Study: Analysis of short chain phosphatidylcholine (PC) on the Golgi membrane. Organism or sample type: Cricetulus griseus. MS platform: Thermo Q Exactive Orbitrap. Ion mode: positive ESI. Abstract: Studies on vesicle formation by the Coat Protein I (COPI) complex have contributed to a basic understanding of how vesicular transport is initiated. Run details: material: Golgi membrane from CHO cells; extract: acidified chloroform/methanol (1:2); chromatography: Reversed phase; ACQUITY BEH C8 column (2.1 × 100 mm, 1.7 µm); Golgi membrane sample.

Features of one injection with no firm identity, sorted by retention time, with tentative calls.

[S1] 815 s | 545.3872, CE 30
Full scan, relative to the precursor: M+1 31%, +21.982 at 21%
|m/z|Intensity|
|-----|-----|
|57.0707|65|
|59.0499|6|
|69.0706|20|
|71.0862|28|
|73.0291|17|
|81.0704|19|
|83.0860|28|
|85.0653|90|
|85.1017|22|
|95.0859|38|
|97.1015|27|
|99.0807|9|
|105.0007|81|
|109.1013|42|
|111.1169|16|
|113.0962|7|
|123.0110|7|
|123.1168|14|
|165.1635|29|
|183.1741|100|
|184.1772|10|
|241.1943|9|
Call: C30H57O6S+; most likely C30H56O6S as [M+H]+. No structure assigned. A better scan would help confirm this.
Peak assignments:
57.0707 C4H9+
59.0499 C3H7O+
69.0706 C5H9+
71.0862 C5H11+
73.0291 C3H5O2+
81.0704 C6H9+
83.0860 C6H11+
85.0653 C5H9O+
85.1017 C6H13+
95.0859 C7H11+
97.1015 C7H13+
99.0807 C6H11O+
105.0007 C3H5O2S+
109.1013 C8H13+
111.1169 C8H15+
113.0962 C7H13O+
123.0110 C3H7O3S+
165.1635 C12H21+
183.1741 C12H23O+

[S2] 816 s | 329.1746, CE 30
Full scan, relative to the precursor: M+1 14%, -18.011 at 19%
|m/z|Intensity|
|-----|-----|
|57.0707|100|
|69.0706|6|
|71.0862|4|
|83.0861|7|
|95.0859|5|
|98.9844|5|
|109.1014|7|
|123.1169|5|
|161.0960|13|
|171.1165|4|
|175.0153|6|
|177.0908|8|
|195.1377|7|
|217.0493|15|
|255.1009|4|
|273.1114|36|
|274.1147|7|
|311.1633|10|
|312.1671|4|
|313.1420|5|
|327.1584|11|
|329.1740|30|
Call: C20H25O4+; most likely C20H24O4 as [M+H]+. No structure assigned.
Possible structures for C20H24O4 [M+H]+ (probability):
3,7-ditert-butylnaphthalene-1,5-dicarboxylic acid, CC(C)(C)c1cc(C(=O)O)c2cc(C(C)(C)C)cc(C(=O)O)c2c1, p=0.09
CC(C)(C)C1=CC(=O)C(c2cc(O)c(C(C)(C)C)cc2O)=CC1=O, p=0.03
other, p=0.88
Peak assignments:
57.0707 C4H9+
69.0706 C5H9+
71.0862 C5H11+
83.0861 C6H11+
95.0859 C7H11+
109.1014 C8H13+
161.0960 C11H13O+
171.1165 C13H15+
177.0908 C11H13O2+
195.1377 C12H19O2+
217.0493 C12H9O4+
329.1740 C20H25O4+ (precursor)

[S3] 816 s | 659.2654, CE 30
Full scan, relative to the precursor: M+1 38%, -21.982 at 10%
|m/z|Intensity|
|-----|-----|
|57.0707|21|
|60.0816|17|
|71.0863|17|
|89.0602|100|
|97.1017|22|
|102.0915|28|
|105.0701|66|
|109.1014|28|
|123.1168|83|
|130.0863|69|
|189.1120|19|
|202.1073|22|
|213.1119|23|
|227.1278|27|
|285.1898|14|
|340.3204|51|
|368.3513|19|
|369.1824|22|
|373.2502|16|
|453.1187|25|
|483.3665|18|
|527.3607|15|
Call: Tentative composition C33H50KO7P2+. This ion alone may not settle the call.
Peak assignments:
57.0707 C4H9+
71.0863 C5H11+
97.1017 C7H13+
105.0701 C8H9+
109.1014 C8H13+
189.1120 C9H17O4+
213.1119 C11H17O4+
227.1278 C12H19O4+

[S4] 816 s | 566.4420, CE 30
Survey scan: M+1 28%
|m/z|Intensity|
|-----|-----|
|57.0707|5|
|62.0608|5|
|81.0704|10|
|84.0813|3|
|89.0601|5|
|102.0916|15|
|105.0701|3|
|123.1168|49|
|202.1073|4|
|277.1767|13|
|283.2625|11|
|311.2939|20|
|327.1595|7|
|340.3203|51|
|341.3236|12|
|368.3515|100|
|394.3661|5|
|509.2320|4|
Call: Tentative composition C33H60NO6+.

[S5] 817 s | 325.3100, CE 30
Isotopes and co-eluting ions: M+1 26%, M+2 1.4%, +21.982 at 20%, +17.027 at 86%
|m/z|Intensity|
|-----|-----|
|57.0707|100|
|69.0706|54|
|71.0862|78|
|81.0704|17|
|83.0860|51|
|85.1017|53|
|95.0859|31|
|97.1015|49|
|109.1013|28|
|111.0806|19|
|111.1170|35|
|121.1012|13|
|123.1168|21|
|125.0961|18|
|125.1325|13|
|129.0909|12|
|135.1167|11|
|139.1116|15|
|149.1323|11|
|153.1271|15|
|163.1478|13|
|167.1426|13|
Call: Probably FA 21:1, C21H40O2, as [M+H]+.
Peak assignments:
57.0707 C4H9+
69.0706 C5H9+
71.0862 C5H11+
81.0704 C6H9+
83.0860 C6H11+
85.1017 C6H13+
95.0859 C7H11+
97.1015 C7H13+
109.1013 C8H13+
111.0806 C7H11O+
111.1170 C8H15+
121.1012 C9H13+
125.0961 C8H13O+
125.1325 C9H17+
129.0909 C7H13O2+
135.1167 C10H15+
139.1116 C9H15O+
149.1323 C11H17+
153.1271 C10H17O+
163.1478 C12H19+
167.1426 C11H19O+

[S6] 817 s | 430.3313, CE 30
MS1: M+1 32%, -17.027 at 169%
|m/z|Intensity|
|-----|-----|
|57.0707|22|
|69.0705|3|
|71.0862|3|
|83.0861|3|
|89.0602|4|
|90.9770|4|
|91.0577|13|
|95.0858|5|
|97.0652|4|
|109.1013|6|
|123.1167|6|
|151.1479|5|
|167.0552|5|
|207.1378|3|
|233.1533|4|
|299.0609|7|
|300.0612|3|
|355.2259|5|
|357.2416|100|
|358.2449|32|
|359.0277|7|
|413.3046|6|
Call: Composition C27H44NO3+; not identified further.

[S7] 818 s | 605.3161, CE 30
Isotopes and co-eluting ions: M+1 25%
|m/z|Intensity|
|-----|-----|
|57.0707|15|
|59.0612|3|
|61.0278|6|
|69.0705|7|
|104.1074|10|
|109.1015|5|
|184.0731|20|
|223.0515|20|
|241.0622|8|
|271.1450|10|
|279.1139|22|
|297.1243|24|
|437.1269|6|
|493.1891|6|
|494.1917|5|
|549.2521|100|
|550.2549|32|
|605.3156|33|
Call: [M+H]+ of C33H50O6P2, probably Bis (2,4-di-tert-butylphenyl) pentaerythritol diphosphite, CC(C)(C)c1ccc(OP2OCC3(CO2)COP(Oc2ccc(C(C)(C)C)cc2C(C)(C)C)OC3)c(C(C)(C)C)c1.
Possible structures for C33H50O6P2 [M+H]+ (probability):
Bis (2,4-di-tert-butylphenyl) pentaerythritol diphosphite, CC(C)(C)c1ccc(OP2OCC3(CO2)COP(Oc2ccc(C(C)(C)C)cc2C(C)(C)C)OC3)c(C(C)(C)C)c1, p=0.79
other, p=0.21
Peak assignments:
57.0707 C4H9+
61.0278 C2H5O2+
69.0705 C5H9+
109.1015 C8H13+
223.0515 C11H12O3P+
437.1269 C21H27O6P2+
549.2521 C29H43O6P2+ (loss of C4H8)
605.3156 C33H51O6P2+ (precursor)

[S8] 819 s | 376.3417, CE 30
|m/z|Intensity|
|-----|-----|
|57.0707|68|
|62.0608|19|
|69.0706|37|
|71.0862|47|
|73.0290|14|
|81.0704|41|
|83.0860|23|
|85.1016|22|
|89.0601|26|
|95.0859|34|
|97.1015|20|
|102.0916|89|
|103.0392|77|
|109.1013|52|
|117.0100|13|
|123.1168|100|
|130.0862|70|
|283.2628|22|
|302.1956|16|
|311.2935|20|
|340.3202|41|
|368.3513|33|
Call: Tentative composition C21H46NO4+. The spectrum may be mixed.
Peak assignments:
57.0707 C4H9+
69.0706 C5H9+
71.0862 C5H11+
73.0290 C3H5O2+
81.0704 C6H9+
83.0860 C6H11+
85.1016 C6H13+
95.0859 C7H11+
97.1015 C7H13+
103.0392 C4H7O3+
109.1013 C8H13+
283.2628 C18H35O2+ (loss of C3H11NO2)

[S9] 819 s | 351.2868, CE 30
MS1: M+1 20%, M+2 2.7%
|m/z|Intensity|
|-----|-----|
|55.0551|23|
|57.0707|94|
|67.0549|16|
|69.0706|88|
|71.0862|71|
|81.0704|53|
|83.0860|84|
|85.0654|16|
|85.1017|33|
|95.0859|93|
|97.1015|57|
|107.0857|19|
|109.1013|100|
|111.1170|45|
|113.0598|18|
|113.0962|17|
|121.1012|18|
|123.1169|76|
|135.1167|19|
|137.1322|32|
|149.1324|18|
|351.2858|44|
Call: Fragments with one fitting formula: 149.1324 C11H17+, 137.1322 C10H17+, 135.1167 C10H15+, 121.1012 C9H13+, 113.0962 C7H13O+, 113.0598 C6H9O2+, 111.1170 C8H15+, 109.1013 C8H13+, 107.0857 C8H11+, 97.1015 C7H13+, 95.0859 C7H11+, 85.1017 C6H13+, 85.0654 C5H9O+, 83.0860 C6H11+, 81.0704 C6H9+, 71.0862 C5H11+, 69.0706 C5H9+, 67.0549 C5H7+. No formula scored well. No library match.

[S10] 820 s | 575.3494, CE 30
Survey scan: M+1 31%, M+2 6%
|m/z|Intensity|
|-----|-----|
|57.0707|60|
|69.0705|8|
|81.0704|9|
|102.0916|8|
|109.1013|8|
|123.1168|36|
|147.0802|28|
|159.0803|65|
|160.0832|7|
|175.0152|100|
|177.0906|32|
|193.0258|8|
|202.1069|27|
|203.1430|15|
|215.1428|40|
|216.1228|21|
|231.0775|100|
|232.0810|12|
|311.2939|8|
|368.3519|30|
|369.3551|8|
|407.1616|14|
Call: Fragments with one fitting formula: 109.1013 C8H13+, 102.0916 C5H12NO+, 81.0704 C6H9+, 69.0705 C5H9+. Tentative formulas, best first: C27H53N4O5P2+ (score 0.24, explains 90%). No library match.

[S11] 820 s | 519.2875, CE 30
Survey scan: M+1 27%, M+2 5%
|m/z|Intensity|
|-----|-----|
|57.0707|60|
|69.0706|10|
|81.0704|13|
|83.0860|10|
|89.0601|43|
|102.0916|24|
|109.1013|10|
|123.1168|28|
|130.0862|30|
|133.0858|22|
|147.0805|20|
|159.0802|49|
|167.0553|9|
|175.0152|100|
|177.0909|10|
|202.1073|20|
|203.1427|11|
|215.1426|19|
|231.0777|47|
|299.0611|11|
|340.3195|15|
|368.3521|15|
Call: Fragments with one fitting formula: 133.0858 C6H13O3+, 130.0862 C6H12NO2+, 109.1013 C8H13+, 102.0916 C5H12NO+, 89.0601 C4H9O2+, 83.0860 C6H11+, 81.0704 C6H9+, 69.0706 C5H9+. Commonly read as 133.0858 (polyethylene glycol unit), 89.0601 (polyethylene glycol unit), though other structures fit. No formula scored well. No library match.

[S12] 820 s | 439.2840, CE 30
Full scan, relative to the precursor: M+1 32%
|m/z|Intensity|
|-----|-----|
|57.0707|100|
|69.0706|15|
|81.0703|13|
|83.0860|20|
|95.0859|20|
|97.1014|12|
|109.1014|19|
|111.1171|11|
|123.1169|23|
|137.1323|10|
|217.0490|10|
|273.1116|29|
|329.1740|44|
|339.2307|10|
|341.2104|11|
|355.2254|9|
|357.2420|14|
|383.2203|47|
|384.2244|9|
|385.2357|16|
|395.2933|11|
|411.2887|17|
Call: Tentative composition C28H39O4+. This spectrum alone may not be enough to confirm it.
Peak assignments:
57.0707 C4H9+
69.0706 C5H9+
81.0703 C6H9+
83.0860 C6H11+
95.0859 C7H11+
97.1014 C7H13+
109.1014 C8H13+
111.1171 C8H15+
137.1323 C10H17+
217.0490 C12H9O4+
273.1116 C16H17O4+
357.2420 C23H33O3+ (loss of C5H6O)
411.2887 C27H39O3+ (loss of CO)

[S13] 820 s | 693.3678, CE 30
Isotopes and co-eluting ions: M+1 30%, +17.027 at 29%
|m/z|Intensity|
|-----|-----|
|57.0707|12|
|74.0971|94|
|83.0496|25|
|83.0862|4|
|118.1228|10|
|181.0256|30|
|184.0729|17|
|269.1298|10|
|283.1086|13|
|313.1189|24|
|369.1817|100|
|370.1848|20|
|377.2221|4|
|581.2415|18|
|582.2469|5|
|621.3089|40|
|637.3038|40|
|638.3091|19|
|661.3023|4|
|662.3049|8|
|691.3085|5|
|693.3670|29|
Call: Fragments with one fitting formula: 118.1228 C6H16NO+, 83.0496 C5H7O+, 74.0971 C4H12N+. No formula scored well. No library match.

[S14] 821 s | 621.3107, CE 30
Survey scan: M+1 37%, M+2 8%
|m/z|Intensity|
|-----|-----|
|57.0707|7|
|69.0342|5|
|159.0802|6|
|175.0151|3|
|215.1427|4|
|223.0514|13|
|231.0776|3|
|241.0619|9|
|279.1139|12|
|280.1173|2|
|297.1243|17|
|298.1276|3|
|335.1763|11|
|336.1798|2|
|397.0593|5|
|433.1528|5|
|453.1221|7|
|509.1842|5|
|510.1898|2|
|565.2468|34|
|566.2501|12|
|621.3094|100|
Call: C33H51O7P2+; most likely C33H50O7P2 as [M+H]+. No structure assigned.
Possible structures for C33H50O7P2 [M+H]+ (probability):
CC(C)(C)c1ccc(OP2OCC3(CO2)COP(=O)(Oc2ccc(C(C)(C)C)cc2C(C)(C)C)OC3)c(C(C)(C)C)c1, p=0.11
CC(C)(C)c1ccc(OP2(=O)OCC3(CO2)COP(=O)(c2ccc(C(C)(C)C)cc2C(C)(C)C)OC3)c(C(C)(C)C)c1 (in silico), p=0.03
other, p=0.86
Peak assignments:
57.0707 C4H9+
69.0342 C4H5O+
159.0802 C11H11O+
175.0151 C6H8O4P+
215.1427 C15H19O+
223.0514 C11H12O3P+
231.0776 C10H16O4P+
241.0619 C11H14O4P+
335.1763 C12H33O6P2+
453.1221 C21H27O7P2+
565.2468 C29H43O7P2+ (loss of C4H8)
621.3094 C33H51O7P2+ (precursor)

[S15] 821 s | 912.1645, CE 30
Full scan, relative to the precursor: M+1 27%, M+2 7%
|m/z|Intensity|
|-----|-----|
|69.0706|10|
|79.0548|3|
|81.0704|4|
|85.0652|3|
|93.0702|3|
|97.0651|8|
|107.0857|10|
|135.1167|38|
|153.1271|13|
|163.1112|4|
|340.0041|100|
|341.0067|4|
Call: Tentatively 3-Hydroxy-3-methylglutaryl-CoA, CC(O)(CC(=O)O)CC(=O)SCCNC(=O)CCNC(=O)C(O)C(C)(C)COP(=O)(O)OP(=O)(O)OCC1OC(n2cnc3c(N)ncnc32)C(O)C1OP(=O)(O)O or a related isomer (C27H44N7O20P3S, [M+H]+).
Possible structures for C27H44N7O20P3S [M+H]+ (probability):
3-Hydroxy-3-methylglutaryl-CoA, CC(O)(CC(=O)O)CC(=O)SCCNC(=O)CCNC(=O)C(O)C(C)(C)COP(=O)(O)OP(=O)(O)OCC1OC(n2cnc3c(N)ncnc32)C(O)C1OP(=O)(O)O, p=0.37
other, p=0.63
Peak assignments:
69.0706 C5H9+
97.0651 C6H9O+
107.0857 C8H11+
135.1167 C10H15+

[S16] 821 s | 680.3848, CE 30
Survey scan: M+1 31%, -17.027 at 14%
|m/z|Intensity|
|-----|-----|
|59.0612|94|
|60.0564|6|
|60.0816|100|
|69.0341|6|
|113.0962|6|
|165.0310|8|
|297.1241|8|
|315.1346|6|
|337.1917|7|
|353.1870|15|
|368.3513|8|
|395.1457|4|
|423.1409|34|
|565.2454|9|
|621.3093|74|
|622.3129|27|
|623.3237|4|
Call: Fragments with one fitting formula: 113.0962 C7H13O+, 69.0341 C4H5O+. No formula scored well. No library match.

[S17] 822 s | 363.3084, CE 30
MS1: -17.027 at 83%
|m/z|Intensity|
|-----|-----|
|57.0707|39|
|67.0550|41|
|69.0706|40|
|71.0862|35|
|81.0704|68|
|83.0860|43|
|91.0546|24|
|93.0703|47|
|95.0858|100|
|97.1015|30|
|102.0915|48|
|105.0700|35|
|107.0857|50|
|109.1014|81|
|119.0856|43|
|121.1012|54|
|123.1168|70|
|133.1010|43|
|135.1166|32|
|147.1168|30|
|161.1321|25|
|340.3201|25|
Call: C20H43O5+; most likely C20H42O5 as [M+H]+. No structure assigned.
Peak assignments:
57.0707 C4H9+
67.0550 C5H7+
69.0706 C5H9+
71.0862 C5H11+
81.0704 C6H9+
83.0860 C6H11+
91.0546 C7H7+
93.0703 C7H9+
95.0858 C7H11+
97.1015 C7H13+
105.0700 C8H9+
107.0857 C8H11+
109.1014 C8H13+
119.0856 C9H11+
121.1012 C9H13+
133.1010 C10H13+
135.1166 C10H15+
147.1168 C11H15+
161.1321 C12H17+

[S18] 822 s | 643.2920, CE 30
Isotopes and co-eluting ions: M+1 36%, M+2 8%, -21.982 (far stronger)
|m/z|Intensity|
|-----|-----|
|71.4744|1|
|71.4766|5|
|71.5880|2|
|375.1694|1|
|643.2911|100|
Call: Tentative composition C33H50NaO7P2+. This ion alone may not settle the call.

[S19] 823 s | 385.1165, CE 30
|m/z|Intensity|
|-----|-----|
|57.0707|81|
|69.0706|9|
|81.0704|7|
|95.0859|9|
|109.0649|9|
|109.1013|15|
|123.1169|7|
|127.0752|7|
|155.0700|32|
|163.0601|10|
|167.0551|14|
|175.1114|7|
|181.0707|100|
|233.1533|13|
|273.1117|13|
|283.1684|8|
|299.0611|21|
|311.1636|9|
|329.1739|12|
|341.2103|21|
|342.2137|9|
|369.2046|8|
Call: Fragments with one fitting formula: 127.0752 C7H11O2+, 109.1013 C8H13+, 109.0649 C7H9O+, 95.0859 C7H11+, 81.0704 C6H9+, 69.0706 C5H9+. No formula scored well. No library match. The spectrum may be mixed.

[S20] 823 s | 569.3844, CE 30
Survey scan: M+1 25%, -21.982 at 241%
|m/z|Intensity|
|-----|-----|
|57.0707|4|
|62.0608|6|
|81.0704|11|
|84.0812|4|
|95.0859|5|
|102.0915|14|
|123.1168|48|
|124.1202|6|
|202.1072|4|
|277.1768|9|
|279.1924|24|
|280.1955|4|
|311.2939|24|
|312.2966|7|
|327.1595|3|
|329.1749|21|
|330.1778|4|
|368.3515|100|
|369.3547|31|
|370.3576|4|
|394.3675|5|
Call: Fragments with one fitting formula: 102.0915 C5H12NO+, 81.0704 C6H9+. No formula scored well. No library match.

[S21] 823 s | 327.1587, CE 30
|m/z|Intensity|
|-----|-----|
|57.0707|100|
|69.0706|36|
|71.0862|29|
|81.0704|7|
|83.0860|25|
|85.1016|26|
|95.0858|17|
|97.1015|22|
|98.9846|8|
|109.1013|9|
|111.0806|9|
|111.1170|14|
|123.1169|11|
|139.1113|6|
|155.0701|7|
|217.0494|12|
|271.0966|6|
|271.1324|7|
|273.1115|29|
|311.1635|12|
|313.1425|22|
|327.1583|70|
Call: Tentative composition C20H23O4+.
Peak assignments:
57.0707 C4H9+
69.0706 C5H9+
71.0862 C5H11+
81.0704 C6H9+
83.0860 C6H11+
85.1016 C6H13+
95.0858 C7H11+
97.1015 C7H13+
109.1013 C8H13+
111.0806 C7H11O+
111.1170 C8H15+
139.1113 C9H15O+
155.0701 C8H11O3+
217.0494 C12H9O4+
271.0966 C16H15O4+ (loss of C4H8)
271.1324 C17H19O3+ (loss of C3H4O)
327.1583 C20H23O4+ (precursor)

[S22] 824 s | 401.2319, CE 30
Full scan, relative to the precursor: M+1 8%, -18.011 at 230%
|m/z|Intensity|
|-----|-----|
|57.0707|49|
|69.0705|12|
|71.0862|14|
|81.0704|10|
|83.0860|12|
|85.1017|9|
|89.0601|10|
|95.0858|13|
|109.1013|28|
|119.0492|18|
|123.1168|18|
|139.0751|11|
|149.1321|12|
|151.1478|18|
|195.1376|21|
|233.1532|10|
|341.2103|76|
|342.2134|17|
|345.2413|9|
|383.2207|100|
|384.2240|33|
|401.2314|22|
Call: Tentative composition C24H33O5+. This spectrum alone may not be enough to confirm it.
Peak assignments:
57.0707 C4H9+
69.0705 C5H9+
71.0862 C5H11+
81.0704 C6H9+
83.0860 C6H11+
85.1017 C6H13+
95.0858 C7H11+
109.1013 C8H13+
119.0492 C8H7O+
139.0751 C8H11O2+
149.1321 C11H17+
151.1478 C11H19+
195.1376 C12H19O2+
233.1532 C15H21O2+
401.2314 C24H33O5+ (precursor)
